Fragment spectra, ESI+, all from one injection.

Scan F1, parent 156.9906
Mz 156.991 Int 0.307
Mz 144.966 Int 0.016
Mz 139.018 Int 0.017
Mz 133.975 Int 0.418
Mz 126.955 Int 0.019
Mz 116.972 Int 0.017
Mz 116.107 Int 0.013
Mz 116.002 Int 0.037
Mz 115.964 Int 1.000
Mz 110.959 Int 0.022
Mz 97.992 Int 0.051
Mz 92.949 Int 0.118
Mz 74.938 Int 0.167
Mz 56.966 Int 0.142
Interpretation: Likely inorganic or metal-containing ion. Retention 5.8 min.

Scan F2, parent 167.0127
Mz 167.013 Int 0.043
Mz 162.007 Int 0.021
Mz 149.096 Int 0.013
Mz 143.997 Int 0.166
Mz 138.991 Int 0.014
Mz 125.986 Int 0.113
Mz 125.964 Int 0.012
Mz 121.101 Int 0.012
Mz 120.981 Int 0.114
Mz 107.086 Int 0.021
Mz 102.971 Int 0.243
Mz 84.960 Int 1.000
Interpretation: Likely inorganic or metal-containing ion. Retention 6.0 min.

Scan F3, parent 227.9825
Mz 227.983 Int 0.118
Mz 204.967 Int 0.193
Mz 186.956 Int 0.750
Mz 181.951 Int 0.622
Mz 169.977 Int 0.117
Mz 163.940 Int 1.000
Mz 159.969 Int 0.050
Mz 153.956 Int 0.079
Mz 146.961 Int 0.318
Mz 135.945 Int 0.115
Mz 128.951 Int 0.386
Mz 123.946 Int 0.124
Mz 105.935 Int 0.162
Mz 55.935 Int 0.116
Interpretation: Likely inorganic or metal-containing ion. Retention 6.0 min.

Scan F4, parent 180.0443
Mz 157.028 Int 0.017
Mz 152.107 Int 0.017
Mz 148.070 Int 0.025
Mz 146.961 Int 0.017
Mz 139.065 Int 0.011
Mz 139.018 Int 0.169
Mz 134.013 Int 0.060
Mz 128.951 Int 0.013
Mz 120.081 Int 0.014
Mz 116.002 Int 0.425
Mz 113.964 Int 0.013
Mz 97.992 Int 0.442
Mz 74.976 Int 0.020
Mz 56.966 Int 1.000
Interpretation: Reads as calcium adduct ion (CaC6H10N3O+). Retention 5.8 min.

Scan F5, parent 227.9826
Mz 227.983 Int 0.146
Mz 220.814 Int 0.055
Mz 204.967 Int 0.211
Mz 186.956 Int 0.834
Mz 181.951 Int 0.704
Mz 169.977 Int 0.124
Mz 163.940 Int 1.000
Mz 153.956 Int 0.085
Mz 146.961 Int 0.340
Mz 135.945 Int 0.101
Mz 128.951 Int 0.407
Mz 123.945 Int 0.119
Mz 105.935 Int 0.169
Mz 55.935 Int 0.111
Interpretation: Likely inorganic or metal-containing ion. Retention 5.9 min.

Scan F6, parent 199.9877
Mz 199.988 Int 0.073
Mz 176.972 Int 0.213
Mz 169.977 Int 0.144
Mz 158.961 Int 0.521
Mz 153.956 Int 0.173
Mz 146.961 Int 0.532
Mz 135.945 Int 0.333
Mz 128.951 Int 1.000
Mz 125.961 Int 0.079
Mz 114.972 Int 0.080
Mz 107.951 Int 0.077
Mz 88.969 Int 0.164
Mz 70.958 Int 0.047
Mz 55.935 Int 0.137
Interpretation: Likely inorganic or metal-containing ion. Retention 6.0 min.

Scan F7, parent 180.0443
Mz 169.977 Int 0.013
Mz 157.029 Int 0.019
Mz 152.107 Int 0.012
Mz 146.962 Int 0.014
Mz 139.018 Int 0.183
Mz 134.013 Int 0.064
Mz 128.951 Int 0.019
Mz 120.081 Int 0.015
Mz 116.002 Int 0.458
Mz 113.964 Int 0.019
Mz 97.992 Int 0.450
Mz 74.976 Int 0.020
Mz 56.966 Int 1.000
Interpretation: Reads as calcium adduct ion (CaC6H10N3O+). Retention 5.9 min.

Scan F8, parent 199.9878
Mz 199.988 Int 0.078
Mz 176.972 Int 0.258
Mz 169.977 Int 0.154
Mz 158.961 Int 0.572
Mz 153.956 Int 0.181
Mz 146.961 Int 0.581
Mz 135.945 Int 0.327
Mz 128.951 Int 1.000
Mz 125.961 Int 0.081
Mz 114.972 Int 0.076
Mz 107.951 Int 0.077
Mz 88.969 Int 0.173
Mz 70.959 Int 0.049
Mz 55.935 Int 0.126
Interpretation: Likely inorganic or metal-containing ion. Retention 5.9 min.

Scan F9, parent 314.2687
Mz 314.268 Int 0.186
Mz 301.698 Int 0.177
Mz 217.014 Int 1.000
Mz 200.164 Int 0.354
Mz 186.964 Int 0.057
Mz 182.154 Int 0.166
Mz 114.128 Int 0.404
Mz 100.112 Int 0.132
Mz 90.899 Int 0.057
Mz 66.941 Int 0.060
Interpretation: Composition C18H36NO3+; not identified further. This scan alone may not settle the call. Retention 5.9 min.

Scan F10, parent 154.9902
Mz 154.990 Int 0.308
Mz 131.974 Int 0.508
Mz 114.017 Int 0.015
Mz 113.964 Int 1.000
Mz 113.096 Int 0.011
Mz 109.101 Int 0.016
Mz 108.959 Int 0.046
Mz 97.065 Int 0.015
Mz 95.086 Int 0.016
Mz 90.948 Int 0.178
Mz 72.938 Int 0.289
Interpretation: Likely inorganic or metal-containing ion. Retention 5.9 min.

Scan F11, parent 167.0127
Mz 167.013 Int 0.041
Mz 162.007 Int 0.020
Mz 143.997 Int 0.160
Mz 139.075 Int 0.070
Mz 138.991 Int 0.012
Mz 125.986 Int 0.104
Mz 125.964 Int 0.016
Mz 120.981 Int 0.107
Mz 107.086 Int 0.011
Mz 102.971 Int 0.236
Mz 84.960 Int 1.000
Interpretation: Likely inorganic or metal-containing ion. Retention 5.8 min.

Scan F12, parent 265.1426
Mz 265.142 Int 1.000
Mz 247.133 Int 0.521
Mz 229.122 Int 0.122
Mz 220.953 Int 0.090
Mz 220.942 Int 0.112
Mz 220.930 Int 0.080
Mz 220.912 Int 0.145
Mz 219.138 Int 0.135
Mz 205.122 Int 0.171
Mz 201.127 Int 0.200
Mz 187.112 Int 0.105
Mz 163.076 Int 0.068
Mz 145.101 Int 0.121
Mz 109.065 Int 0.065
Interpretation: Neutral losses: H2O to 247.133, CH2O2 to 219.138, C2H4O2 to 205.122, CH2O2 + H2O to 201.127. Ranked ion formulas (unconfirmed): C15H21O4+ (58% of fragment height). Under C15H21O4+: fragments: 247.133 C15H19O3+, 229.122 C15H17O2+, 219.138 C14H19O2+, 205.122 C13H17O2+, 201.127 C14H17O+, 187.112 C13H15O+, 163.076 C10H11O2+, 145.101 C11H13+, 109.065 C7H9O+. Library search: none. Retention 5.6 min.

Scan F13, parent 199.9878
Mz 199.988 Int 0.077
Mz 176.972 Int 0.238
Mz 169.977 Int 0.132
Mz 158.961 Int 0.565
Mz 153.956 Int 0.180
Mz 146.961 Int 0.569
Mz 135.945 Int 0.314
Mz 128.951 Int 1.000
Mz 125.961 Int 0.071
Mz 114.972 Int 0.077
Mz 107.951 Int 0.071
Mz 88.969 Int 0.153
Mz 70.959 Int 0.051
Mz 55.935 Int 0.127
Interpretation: Likely inorganic or metal-containing ion. Retention 5.6 min.

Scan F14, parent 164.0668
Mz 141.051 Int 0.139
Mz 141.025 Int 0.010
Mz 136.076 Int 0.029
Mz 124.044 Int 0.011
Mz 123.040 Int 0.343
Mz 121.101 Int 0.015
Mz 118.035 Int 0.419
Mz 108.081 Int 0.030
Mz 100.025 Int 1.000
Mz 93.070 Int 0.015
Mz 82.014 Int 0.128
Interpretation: Reads as magnesium adduct ion (MgC6H10N3O+). Retention 5.7 min.

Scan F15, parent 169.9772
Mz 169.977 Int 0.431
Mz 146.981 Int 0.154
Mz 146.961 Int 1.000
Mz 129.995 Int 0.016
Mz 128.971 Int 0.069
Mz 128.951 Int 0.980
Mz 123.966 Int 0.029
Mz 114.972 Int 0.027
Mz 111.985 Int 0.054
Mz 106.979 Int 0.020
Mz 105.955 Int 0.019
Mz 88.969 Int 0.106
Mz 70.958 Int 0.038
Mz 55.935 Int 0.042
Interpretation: Likely inorganic or metal-containing ion. Retention 5.7 min.

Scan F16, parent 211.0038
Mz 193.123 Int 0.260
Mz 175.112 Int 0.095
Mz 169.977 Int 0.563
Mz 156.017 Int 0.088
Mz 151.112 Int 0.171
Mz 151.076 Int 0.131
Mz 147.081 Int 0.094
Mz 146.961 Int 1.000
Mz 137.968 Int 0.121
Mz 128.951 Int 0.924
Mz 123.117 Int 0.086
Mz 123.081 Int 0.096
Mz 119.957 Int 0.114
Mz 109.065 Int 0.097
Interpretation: Reads as iron adduct ion (FeC6H9N3O2+). Retention 5.9 min.

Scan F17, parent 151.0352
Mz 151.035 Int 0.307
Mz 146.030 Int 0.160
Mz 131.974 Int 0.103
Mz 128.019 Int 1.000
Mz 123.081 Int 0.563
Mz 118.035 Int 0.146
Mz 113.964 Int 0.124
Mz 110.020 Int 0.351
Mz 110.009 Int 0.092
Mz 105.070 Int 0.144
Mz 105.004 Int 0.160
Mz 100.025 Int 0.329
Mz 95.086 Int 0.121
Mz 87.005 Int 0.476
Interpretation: No confident formula. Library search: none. Retention 5.8 min.

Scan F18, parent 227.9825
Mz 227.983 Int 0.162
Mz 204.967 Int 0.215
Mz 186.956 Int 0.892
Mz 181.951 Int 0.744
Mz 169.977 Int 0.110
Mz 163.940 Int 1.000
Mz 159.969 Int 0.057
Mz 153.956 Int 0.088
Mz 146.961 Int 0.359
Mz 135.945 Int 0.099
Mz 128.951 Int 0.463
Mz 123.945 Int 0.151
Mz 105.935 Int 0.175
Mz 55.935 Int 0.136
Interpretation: Likely inorganic or metal-containing ion. Retention 5.7 min.

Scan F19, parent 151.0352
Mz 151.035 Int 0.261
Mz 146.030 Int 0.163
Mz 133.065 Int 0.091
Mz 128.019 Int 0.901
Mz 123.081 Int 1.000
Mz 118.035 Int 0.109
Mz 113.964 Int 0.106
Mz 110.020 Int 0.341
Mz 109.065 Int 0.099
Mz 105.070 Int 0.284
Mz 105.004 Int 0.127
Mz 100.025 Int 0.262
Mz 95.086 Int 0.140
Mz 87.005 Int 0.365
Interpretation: No confident formula. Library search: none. Retention 5.7 min.

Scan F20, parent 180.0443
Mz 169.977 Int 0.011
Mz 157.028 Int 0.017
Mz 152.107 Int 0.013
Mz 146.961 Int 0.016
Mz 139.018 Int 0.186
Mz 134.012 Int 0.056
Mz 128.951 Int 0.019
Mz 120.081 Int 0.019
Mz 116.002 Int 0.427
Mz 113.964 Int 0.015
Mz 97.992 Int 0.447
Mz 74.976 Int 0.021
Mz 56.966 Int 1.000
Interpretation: Reads as calcium adduct ion (CaC6H10N3O+). Retention 6.0 min.

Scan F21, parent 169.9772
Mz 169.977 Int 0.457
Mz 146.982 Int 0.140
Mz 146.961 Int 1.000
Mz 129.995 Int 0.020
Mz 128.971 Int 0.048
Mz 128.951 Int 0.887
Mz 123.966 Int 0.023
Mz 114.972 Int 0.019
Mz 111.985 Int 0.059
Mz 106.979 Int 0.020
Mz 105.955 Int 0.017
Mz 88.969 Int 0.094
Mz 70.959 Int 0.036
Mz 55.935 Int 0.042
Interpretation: Likely inorganic or metal-containing ion. Retention 6.0 min.

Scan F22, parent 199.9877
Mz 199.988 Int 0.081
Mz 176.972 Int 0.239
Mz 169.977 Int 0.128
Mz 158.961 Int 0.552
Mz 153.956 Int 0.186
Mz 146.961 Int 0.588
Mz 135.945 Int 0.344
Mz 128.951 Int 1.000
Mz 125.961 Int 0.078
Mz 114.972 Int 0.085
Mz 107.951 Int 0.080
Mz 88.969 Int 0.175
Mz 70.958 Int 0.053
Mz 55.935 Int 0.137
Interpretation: Likely inorganic or metal-containing ion. Retention 5.7 min.

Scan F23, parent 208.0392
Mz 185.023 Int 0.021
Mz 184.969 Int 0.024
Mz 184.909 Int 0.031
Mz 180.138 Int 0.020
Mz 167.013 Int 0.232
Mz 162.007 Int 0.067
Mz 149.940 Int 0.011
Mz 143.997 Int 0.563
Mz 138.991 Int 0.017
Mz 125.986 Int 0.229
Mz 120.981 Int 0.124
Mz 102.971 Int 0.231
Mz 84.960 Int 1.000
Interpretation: Reads as calcium adduct ion (CaC7H10N3O2+). Retention 6.0 min.

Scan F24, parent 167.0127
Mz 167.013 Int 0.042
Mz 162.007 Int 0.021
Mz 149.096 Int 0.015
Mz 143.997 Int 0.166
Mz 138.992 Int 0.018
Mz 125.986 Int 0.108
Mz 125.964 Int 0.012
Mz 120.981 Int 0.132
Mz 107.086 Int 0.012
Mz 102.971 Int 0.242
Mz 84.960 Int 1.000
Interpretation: Likely inorganic or metal-containing ion. Retention 5.7 min.

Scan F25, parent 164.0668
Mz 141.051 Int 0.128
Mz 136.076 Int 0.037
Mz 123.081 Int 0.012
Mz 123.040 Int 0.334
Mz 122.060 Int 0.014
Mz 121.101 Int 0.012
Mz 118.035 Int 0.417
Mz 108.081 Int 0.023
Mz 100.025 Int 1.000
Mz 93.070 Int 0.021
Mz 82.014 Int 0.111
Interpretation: Reads as magnesium adduct ion (MgC6H10N3O+). Retention 5.8 min.

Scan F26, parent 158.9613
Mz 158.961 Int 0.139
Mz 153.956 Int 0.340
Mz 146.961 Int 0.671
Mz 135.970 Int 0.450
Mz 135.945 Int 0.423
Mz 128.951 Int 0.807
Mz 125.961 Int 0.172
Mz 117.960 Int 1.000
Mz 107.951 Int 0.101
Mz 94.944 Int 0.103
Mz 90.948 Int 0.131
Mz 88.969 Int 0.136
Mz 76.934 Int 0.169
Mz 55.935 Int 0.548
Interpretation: Likely inorganic or metal-containing ion. Retention 5.8 min.

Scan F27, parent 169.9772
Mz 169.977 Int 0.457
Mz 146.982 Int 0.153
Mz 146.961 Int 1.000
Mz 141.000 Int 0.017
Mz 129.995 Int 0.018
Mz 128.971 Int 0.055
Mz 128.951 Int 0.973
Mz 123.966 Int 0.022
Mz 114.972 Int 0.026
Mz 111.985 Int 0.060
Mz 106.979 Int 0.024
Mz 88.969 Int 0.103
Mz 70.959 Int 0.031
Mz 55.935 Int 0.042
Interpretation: Likely inorganic or metal-containing ion. Retention 5.9 min.

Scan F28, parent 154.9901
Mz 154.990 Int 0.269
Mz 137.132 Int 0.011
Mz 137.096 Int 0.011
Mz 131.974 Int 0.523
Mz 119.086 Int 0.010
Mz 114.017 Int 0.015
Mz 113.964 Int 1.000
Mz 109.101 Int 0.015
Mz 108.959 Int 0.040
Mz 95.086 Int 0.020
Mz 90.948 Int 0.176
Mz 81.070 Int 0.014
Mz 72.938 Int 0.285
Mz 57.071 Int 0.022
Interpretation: Likely inorganic or metal-containing ion. Retention 5.7 min.

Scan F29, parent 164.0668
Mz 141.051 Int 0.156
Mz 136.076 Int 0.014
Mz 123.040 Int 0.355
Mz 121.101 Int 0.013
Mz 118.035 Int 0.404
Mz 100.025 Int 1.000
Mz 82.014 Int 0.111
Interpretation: Reads as magnesium adduct ion (MgC6H10N3O+). Retention 6.0 min.

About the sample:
Study organism: Synechococcus and Environmental
Acquired on: Q-Exactive HF
Preparation in this study: DOM extracted on PPL solid phase; LC-MS/MS on Q-Exactive HF in positive mode, data-dependent MS2.
Method: Q-Exactive HF, positive mode, MS2
Study: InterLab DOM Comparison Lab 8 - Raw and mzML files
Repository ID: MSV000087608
